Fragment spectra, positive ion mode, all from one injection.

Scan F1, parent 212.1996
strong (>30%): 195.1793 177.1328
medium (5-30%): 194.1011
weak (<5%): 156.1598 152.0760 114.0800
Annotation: The ion is C13H26NO+. A better scan would help confirm this. Much of the strong signal is not assigned to this ion. RT 13.0 min.

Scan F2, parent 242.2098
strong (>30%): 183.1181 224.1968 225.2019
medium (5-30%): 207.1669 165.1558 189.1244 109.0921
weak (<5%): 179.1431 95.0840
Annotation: Ion formula probably C14H28NO2+. Much of the strong signal is not assigned to this ion. RT 12.6 min.

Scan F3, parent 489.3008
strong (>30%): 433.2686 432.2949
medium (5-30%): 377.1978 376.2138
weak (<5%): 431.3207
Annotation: Ion formula probably C29H44O4P+. What was isolated is the M+2 isotope of that ion. RT 12.8 min.

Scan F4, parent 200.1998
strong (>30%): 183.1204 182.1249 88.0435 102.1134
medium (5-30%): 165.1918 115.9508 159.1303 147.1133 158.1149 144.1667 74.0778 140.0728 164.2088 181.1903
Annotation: Ion formula probably C12H26NO+. Much of the strong signal is not assigned to this ion. RT 13.1 min.

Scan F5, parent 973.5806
strong (>30%): 487.2960 [C29H44O4P+] 375.1684 [C14H33O7P2+] 431.2381
medium (5-30%): 319.0748 263.0520
Annotation: Likely formula C29H43O4P ([2M+H]+, ion C58H87O8P2+). Another ion of the same compound would help confirm this. Estimated probability 0.73. RT 13.0 min.

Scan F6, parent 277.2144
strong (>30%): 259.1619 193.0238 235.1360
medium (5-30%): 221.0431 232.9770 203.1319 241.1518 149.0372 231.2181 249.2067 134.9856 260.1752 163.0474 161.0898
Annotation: The ion is C18H29O2+. A better scan would help confirm this. Much of the strong signal is not assigned to this ion. RT 12.7 min.

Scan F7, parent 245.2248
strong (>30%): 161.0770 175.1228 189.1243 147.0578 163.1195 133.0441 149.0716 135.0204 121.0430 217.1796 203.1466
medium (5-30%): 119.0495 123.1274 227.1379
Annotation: The ion is C18H29+. A better scan would help confirm this. Much of the strong signal is not assigned to this ion. RT 13.1 min.

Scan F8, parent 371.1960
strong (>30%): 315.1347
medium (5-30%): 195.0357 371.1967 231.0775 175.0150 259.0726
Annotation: Losses from the precursor: C4H8 to 315.1347. Ranked ion formulas (unconfirmed): C19H32O5P+ (score 0.25, explains 79%). RT 12.8 min.

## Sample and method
Species: Homo sapiens
Mass spectrometer: LTQ Orbitrap Velos
Treatment: MERS-CoV delta16 mutant infection
Material: Calu-3 2B4 cells
Method: lipidomics, positive mode
Time: 7 hours
Study: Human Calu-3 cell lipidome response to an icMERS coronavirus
